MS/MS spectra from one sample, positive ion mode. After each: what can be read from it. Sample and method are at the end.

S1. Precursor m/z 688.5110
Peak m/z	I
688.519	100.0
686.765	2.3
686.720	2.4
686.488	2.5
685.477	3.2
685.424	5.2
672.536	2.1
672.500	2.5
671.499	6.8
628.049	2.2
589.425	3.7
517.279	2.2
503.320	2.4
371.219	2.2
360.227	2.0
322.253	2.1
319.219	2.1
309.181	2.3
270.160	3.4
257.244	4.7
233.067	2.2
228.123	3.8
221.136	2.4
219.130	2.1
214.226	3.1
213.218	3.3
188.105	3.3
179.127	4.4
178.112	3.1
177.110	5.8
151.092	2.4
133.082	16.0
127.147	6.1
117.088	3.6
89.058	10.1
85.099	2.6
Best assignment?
Ion formula probably C34H74NO12+. This scan alone may not settle the call. Confidence 0.85. Elutes at 397 s.
Peaks:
m/z 85.099 C6H13+
m/z 89.058 C4H9O2+
m/z 127.147 C9H19+
m/z 177.110 C8H17O4+
m/z 179.127 C8H19O4+
m/z 188.105 C12H14NO+
m/z 221.136 C10H21O5+
m/z 228.123 C11H18NO4+
m/z 233.067 C9H13O7+
m/z 257.244 C16H33O2+
m/z 309.181 C21H25O2+
m/z 322.253 C23H32N+
m/z 371.219 C23H31O4+
m/z 589.425 C32H61O9+ loss of C2H13NO3
m/z 671.499 C34H71O12+ loss of NH3
m/z 688.519 C34H74NO12+ precursor

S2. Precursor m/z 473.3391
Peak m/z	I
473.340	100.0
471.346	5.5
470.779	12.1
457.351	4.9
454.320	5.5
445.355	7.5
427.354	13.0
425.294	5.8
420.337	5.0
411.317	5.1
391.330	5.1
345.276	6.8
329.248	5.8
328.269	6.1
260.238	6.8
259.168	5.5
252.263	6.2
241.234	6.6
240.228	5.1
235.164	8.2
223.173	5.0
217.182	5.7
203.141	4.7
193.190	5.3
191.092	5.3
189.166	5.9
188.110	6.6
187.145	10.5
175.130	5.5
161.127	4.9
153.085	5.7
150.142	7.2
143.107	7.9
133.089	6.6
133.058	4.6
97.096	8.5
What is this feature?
Ion formula probably C24H50NaO7+. This ion alone may not settle the call. Elutes at 397 s.

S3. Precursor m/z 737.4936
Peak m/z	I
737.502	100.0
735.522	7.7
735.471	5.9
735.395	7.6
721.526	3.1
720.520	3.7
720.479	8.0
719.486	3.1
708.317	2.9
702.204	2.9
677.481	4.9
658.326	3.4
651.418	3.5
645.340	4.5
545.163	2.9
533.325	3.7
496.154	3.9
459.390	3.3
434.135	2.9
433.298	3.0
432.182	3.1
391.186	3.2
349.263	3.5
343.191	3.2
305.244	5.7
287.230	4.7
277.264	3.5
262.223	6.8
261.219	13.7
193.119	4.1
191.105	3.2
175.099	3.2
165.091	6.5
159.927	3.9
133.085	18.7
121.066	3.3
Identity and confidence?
Ion formula probably C36H74NaO13+. This ion alone may not settle the call. Elutes at 397 s.

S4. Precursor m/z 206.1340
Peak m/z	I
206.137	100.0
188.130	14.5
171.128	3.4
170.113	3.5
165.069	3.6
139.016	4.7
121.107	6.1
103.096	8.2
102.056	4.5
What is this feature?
Neutral losses: 2 H2O to 170.113. Small ions: 103.096 C3H11N4+. No confident formula. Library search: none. Elutes at 397 s.

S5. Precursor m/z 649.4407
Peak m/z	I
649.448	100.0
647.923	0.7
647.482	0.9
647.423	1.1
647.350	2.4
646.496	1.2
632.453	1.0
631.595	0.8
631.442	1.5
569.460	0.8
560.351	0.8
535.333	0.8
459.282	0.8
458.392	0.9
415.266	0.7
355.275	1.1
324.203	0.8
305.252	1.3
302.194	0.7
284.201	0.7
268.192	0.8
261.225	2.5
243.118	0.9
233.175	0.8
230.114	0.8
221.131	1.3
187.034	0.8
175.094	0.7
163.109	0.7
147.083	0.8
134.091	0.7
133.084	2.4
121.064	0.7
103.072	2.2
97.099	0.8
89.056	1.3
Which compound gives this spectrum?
Ion formula probably C32H66NaO11+. This ion alone may not settle the call. Elutes at 398 s.

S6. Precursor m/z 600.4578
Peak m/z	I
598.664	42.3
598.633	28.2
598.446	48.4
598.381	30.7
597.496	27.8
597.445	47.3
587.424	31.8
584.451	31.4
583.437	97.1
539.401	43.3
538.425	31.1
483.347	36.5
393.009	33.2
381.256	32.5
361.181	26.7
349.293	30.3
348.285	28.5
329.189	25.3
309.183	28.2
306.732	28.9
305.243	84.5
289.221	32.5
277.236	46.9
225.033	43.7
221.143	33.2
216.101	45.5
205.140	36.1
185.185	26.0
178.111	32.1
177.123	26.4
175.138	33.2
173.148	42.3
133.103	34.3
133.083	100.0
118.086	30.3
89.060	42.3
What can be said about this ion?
Small ions: 118.086 C5H12NO2+, 89.060 C4H9O2+. Commonly read as 89.060 (polyethylene glycol unit), though other structures fit. No confident formula. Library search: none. Elutes at 400 s.

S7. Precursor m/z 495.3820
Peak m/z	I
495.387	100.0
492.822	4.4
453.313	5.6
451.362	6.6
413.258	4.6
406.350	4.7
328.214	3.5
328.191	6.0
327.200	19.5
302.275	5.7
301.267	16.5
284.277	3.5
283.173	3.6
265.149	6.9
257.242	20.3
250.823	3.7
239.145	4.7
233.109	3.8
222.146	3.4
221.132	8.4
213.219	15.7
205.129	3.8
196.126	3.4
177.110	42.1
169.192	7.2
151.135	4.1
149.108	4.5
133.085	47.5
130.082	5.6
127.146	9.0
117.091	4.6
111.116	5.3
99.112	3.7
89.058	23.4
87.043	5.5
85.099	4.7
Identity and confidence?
Small ions: 127.146 C9H19+, 111.116 C8H15+, 89.058 C4H9O2+, 87.043 C4H7O2+, 85.099 C6H13+. Commonly read as 89.058 (polyethylene glycol unit), though other structures fit. No confident formula. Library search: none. Elutes at 400 s.

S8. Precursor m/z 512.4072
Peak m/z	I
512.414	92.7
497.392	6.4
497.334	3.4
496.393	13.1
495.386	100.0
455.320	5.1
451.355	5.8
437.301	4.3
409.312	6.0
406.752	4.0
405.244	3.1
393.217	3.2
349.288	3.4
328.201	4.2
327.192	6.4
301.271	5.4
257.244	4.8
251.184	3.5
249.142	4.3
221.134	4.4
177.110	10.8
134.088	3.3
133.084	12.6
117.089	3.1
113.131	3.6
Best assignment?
Ion formula probably C33H54NO3+. This scan alone may not settle the call. Confidence 0.81. Elutes at 401 s.
Peaks:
m/z 221.134 C17H17+
m/z 301.271 C18H37O3+
m/z 327.192 C21H27O3+ loss of C12H27N
m/z 409.312 C28H41O2+ loss of C5H13NO
m/z 451.355 C31H47O2+ loss of C2H7NO
m/z 495.386 C33H51O3+ loss of NH3
m/z 512.414 C33H54NO3+ precursor

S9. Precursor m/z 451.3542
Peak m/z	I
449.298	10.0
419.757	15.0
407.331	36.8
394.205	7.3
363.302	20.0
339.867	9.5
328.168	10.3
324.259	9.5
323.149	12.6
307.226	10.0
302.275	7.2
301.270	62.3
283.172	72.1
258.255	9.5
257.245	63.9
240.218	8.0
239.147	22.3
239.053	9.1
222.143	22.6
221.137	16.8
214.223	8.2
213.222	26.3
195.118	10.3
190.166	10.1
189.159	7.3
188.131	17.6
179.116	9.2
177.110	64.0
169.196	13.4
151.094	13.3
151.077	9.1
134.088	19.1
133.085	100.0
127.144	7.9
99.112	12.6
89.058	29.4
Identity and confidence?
Ion formula probably C31H47O2+. This spectrum alone may not be enough to confirm it. Elutes at 401 s.

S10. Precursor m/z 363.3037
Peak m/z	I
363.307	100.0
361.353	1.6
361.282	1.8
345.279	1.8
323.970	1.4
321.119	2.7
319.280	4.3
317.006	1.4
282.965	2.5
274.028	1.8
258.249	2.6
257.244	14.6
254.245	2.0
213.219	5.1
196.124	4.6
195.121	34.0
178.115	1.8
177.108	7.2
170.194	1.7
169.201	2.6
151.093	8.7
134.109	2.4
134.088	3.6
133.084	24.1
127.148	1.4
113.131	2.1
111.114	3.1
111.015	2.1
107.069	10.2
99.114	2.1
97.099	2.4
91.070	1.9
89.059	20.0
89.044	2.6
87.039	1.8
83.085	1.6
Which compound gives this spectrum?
Small ions: 113.131 C8H17+, 107.069 C4H11O3+, 89.059 C4H9O2+. Commonly read as 89.059 (polyethylene glycol unit), though other structures fit. No confident formula. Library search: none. Elutes at 402 s.

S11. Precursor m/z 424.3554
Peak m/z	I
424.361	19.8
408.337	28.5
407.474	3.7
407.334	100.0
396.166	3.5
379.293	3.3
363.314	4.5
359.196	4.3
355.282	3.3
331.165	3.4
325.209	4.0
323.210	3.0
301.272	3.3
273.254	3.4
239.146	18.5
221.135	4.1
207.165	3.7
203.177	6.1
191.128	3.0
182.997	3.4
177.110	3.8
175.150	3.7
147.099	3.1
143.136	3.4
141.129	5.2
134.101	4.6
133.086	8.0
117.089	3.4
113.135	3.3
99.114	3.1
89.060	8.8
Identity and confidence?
Small ions: 89.060 C4H9O2+. Candidate ion formulas, none certain: C26H50NOS+ (score 0.09, explains 51%). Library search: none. Elutes at 403 s.

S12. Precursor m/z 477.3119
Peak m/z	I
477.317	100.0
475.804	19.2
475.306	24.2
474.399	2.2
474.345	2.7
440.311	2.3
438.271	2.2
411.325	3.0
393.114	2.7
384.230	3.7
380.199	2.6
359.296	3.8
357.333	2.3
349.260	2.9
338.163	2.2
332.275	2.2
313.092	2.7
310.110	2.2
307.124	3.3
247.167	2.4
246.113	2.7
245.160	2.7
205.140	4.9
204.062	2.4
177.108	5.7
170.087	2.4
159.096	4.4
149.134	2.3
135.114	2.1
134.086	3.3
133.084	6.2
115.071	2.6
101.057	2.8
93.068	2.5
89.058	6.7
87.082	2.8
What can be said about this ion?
Small ions: 149.134 C11H17+, 87.082 C5H11O+. No confident formula. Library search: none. Elutes at 405 s.

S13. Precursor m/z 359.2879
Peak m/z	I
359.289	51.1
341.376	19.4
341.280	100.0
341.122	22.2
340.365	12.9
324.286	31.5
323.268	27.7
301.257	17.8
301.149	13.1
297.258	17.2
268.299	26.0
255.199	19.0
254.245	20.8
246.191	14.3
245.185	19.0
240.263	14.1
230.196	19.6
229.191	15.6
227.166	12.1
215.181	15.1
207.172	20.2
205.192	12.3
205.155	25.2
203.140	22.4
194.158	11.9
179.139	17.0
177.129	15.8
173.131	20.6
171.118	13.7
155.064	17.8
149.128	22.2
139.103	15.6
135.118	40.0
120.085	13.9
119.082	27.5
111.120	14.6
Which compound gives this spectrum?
Neutral losses: H2O to 341.280, 2 H2O to 323.268. Small ions: 135.118 C10H15+. No confident formula. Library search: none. Elutes at 406 s.

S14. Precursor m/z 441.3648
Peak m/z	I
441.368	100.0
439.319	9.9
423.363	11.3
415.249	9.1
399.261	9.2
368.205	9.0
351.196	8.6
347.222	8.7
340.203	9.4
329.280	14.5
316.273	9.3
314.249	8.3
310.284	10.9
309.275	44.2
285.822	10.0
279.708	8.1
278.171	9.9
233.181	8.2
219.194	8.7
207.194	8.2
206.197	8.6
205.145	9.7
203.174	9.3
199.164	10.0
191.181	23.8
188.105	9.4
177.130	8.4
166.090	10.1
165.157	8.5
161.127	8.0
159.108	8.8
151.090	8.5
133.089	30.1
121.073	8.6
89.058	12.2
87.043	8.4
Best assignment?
Small ions: 89.058 C4H9O2+, 87.043 C4H7O2+. Commonly read as 89.058 (polyethylene glycol unit), though other structures fit. No confident formula. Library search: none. Elutes at 407 s.

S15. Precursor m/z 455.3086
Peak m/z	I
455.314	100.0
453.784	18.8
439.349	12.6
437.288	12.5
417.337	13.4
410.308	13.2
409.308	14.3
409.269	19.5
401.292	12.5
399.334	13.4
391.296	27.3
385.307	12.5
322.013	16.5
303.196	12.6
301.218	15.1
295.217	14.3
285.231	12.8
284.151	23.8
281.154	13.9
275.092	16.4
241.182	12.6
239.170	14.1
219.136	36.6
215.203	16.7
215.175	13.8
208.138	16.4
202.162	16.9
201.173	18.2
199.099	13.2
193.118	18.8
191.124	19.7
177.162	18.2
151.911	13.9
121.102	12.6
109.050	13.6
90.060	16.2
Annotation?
Neutral losses: C2H6O to 409.269, CH2O2 + H2O to 391.296. Small ions: 121.102 C9H13+. No confident formula. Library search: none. Elutes at 413 s.

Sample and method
Species: Homo sapiens
Instrument: maXis
Preparation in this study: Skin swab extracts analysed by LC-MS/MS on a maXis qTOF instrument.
Material: skin swab extract
Study: skin swabs
